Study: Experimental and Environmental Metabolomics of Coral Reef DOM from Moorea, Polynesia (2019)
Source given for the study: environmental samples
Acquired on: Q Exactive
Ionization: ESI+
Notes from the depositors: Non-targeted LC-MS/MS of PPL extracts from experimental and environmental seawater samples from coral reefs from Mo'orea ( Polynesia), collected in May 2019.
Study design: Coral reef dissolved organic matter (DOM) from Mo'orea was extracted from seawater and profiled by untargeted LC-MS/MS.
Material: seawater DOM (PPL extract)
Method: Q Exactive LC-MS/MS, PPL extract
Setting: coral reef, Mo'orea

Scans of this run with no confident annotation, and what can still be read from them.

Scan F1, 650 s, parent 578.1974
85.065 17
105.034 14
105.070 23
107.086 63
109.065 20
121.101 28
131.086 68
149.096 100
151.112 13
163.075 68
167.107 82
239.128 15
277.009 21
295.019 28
Fragments with one fitting formula: 167.107 C10H15O2+, 151.112 C10H15O+, 149.096 C10H13O+, 131.086 C10H11+, 109.065 C7H9O+, 107.086 C8H11+, 105.070 C8H9+, 85.065 C5H9O+. Formula candidates: C26H32N3O12+, score 0.18.

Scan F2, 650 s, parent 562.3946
81.070 9 C6H9+
89.060 8 C4H9O2+
93.070 9 C7H9+
105.034 11 C7H5O+
107.086 14 C8H11+
109.101 9 C8H13+
123.117 32 C9H15+
133.101 17 C10H13+
149.060 19 C9H9O2+
149.096 8 C10H13O+
151.112 100 C10H15O+
163.075 30 C10H11O2+
173.117 9 C9H17O3+
211.133 10 C12H19O3+
Ion formula probably C29H56NO9+. Confidence 0.59.

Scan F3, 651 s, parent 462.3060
81.070 25 C6H9+
85.101 31 C6H13+
93.070 17 C7H9+
95.086 23 C7H11+
99.044 19 C5H7O2+
107.086 22 C8H11+
117.055 32 C5H9O3+
119.086 18 C9H11+
175.148 25 C13H19+
199.133 20 C11H19O3+
217.159 24 C15H21O+
229.180 100 C13H25O3+
235.169 95 C15H23O2+
239.106 20 C16H15O2+
Ion formula probably C23H44NO8+. This spectrum alone may not be enough to confirm it. Confidence 0.67.

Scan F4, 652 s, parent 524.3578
89.060 34
107.086 22 C8H11+
109.101 37 C8H13+
121.065 27 C8H9O+
129.070 100 C10H9+
130.123 46
143.086 34 C11H11+
145.101 24 C11H13+
145.122 30 C8H17O2+
155.107 59 C9H15O2+
173.096 32 C12H13O+
173.117 66 C9H17O3+
309.184 24
327.196 48
Composition C29H50NO7+; not identified further. This scan alone may not settle the call. Confidence 0.95.

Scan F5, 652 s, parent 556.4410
85.065 3
87.044 4 C4H7O2+
89.060 100 C4H9O2+
107.085 4
133.086 70 C6H13O3+
163.075 4
177.112 19 C8H17O4+
283.175 4
371.228 25 C16H35O9+
428.213 6
[M+NH4]+ of C28H58O9; probably Octaethylene glycol monododecyl ether, CCCCCCCCCCCCOCCOCCOCCOCCOCCOCCOCCOCCO or a near isomer. Confidence 0.73.
Structure candidates for C28H58O9 [M+NH4]+, most likely first: 0.73 Octaethylene glycol monododecyl ether, CCCCCCCCCCCCOCCOCCOCCOCCOCCOCCOCCOCCO | 0.27 none of these

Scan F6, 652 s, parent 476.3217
81.070 25 C6H9+
85.065 33 C5H9O+
93.070 36 C7H9+
95.086 36 C7H11+
107.086 53 C8H11+
109.101 26 C8H13+
121.101 24
130.123 100
131.086 24 C10H11+
149.096 32 C10H13O+
163.075 46 C10H11O2+
167.107 30 C10H15O2+
221.154 50 C14H21O2+
230.175 27 C12H24NO3+
Ion formula probably C24H46NO8+. Confidence 0.84.

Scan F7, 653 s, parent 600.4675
89.060 100 C4H9O2+
95.085 8 C7H11+
105.070 8 C8H9+
107.086 17 C8H11+
121.101 9
131.085 12 C10H11+
133.086 67 C6H13O3+
149.060 9 C9H9O2+
149.096 20 C10H13O+
151.112 10 C10H15O+
163.075 16 C10H11O2+
167.107 14 C10H15O2+
177.112 18 C8H17O4+
415.253 20 C18H39O10+
[M+NH4]+ of C30H62O10; probably Polidocanol, CCCCCCCCCCCCOCCOCCOCCOCCOCCOCCOCCOCCOCCO or a near isomer. Class: Organooxygen compounds. Confidence 0.78.
Structure candidates for C30H62O10 [M+NH4]+, most likely first: 0.78 Polidocanol, CCCCCCCCCCCCOCCOCCOCCOCCOCCOCCOCCOCCOCCO | 0.22 none of these

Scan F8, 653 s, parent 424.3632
85.101 36 C6H13+
87.044 5 C4H7O2+
87.081 6 C5H11O+
89.060 100
103.075 8 C5H11O2+
105.034 7 C7H5O+
131.107 7 C7H15O2+
133.086 44
163.075 7
177.112 6
221.117 10
229.216 7 C14H29O2+
239.149 38 C10H23O6+
243.232 8
[M+NH4]+ of C22H46O6; probably Laureth-5, CCCCCCCCCCCCOCCOCCOCCOCCOCCO or a near isomer. Confidence 0.78.
Structure candidates for C22H46O6 [M+NH4]+, most likely first: 0.78 Laureth-5, CCCCCCCCCCCCOCCOCCOCCOCCOCCO | 0.22 none of these

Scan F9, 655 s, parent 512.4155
85.101 20 C6H13+
89.060 100 C4H9O2+
107.086 30 C8H11+
121.101 19
131.086 20 C10H11+
133.086 73 C6H13O3+
149.096 34 C10H13O+
167.107 28 C10H15O2+
177.112 15 C8H17O4+
181.101 15 C14H13+
223.148 18 C17H19+
267.174 22
285.185 65
327.202 34 C14H31O8+
Ion formula probably C26H58NO8+. Confidence 0.64.
Structure candidates for C26H54O8 [M+NH4]+, most likely first: 0.38 Dodecylheptaglycol, CCCCCCCCCCCCOCCOCCOCCOCCOCCOCCOCCO | 0.62 none of these

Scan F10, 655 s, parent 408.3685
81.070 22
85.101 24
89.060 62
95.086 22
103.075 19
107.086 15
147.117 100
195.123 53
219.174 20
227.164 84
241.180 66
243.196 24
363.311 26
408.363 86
Precursor loses C2H7N to 363.311. Fragments with one fitting formula: 147.117 C11H15+, 107.086 C8H11+, 103.075 C5H11O2+, 95.086 C7H11+, 89.060 C4H9O2+, 85.101 C6H13+, 81.070 C6H9+.

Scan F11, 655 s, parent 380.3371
85.101 41 C6H13+
87.081 9 C5H11O+
89.060 100
103.075 17 C5H11O2+
107.070 7 C4H11O3+
131.107 7 C7H15O2+
133.086 38
151.097 6 C6H15O4+
177.112 7
195.123 85 C8H19O5+
229.216 7
243.232 18
363.311 15 C20H43O5+
380.333 6 precursor
[M+NH4]+ of C20H42O5; probably 3,6,9,12-Tetraoxatetracosan-1-ol, CCCCCCCCCCCCOCCOCCOCCOCCO or a near isomer. Class: Organooxygen compounds. Confidence 0.80.
Structure candidates for C20H42O5 [M+NH4]+, most likely first: 0.80 3,6,9,12-Tetraoxatetracosan-1-ol, CCCCCCCCCCCCOCCOCCOCCOCCO | 0.06 2-[2-[2-[2-(3-methylundecoxy)ethoxy]ethoxy]ethoxy]ethanol, CCCCCCCCC(C)CCOCCOCCOCCOCCO | 0.14 none of these

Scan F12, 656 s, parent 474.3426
81.070 3
85.101 9 C6H13+
93.070 9 C7H9+
95.086 3
107.086 7 C8H11+
109.101 3
123.117 11 C9H15+
127.112 97 C8H15O+
133.101 13 C10H13+
151.112 10 C10H15O+
229.180 100 C13H25O3+
257.175 62 C14H25O4+
379.285 4 C23H39O4+
397.296 5 C23H41O5+
Ion formula probably C25H48NO7+. Confidence 0.75.

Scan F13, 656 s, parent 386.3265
81.070 46 C6H9+
85.065 52 C5H9O+
85.076 45
86.060 100 C4H8NO+
95.085 50 C7H11+
103.087 55
107.086 38 C8H11+
109.101 41 C8H13+
156.138 45 C9H18NO+
165.128 41 C11H17O+
182.154 45 C11H20NO+
183.138 44 C11H19O2+
200.165 51 C11H22NO2+
341.316 52
Ion formula probably C22H44NO4+. Confidence 0.52.

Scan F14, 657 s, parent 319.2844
83.086 7 C6H11+
85.101 100 C6H13+
87.081 23 C5H11O+
89.060 6
99.117 7 C7H15+
103.075 30 C5H11O2+
141.164 5 C10H21+
151.096 3
151.111 3
185.190 4
243.232 5 C15H31O2+
[M+H]+ of C18H38O4; a weak lead is Triethylene Glycol Monododecyl Ether, CCCCCCCCCCCCOCCOCCOCCO or something close to it. Class: Organooxygen compounds. Confidence 0.57.

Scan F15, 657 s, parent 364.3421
83.086 9 C6H11+
85.101 65 C6H13+
86.105 9
87.081 16 C5H11O+
89.060 46
99.117 9 C7H15+
103.075 40 C5H11O2+
133.087 8
141.164 9 C10H21+
151.097 20 C6H15O4+
185.190 11 C12H25O+
243.232 48
315.196 100
319.286 29
Likely formula C20H42O4 ([M+NH4]+, ion C20H46NO4+). This scan alone may not settle the call. Confidence 0.86.
Structure candidates for C20H42O4 [M+NH4]+, most likely first: 0.42 2-[2-(2-tetradecoxyethoxy)ethoxy]ethanol, CCCCCCCCCCCCCCOCCOCCOCCO | 0.58 none of these
